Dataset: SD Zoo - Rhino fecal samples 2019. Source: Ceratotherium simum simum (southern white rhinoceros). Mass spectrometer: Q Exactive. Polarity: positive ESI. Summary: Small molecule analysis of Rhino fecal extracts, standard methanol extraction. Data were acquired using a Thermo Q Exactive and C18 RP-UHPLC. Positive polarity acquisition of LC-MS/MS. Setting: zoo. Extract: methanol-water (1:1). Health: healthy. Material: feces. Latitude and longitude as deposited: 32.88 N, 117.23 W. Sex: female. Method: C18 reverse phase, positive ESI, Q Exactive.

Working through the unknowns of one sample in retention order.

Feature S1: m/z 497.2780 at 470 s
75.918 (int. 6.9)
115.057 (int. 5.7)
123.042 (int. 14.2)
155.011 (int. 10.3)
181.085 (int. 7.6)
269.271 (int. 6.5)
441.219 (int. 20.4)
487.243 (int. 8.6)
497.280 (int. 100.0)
Ion formula probably C28H43NaO4P+. This ion alone may not settle the call.

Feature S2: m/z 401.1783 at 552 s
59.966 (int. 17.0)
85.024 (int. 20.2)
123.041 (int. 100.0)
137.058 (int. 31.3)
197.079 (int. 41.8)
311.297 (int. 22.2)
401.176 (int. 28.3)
Ranked ion formulas (unconfirmed): C17H30NaO9+, score 0.28. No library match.

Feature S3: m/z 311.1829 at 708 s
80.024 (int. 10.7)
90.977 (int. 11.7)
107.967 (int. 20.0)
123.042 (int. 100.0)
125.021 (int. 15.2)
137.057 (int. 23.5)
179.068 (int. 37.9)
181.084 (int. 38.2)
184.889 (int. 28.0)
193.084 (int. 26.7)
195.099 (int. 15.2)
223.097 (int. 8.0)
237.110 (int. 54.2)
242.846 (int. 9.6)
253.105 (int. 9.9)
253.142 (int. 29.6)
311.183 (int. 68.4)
Ion C15H28NaO5+, likely [M+Na]+ of C15H28O5; structure open. Estimated probability 0.78.
Fragment ions: 311.183 C15H28NaO5+ precursor; 253.142 C12H22NaO4+; 253.105 C11H18NaO5+; 237.110 C11H18NaO4+; 195.099 C9H16NaO3+; 193.084 C9H14NaO3+; 181.084 C8H14NaO3+; 179.068 C8H12NaO3+; 137.057 C6H10NaO2+; 125.021 C4H6NaO3+; 123.042 C5H8NaO2+
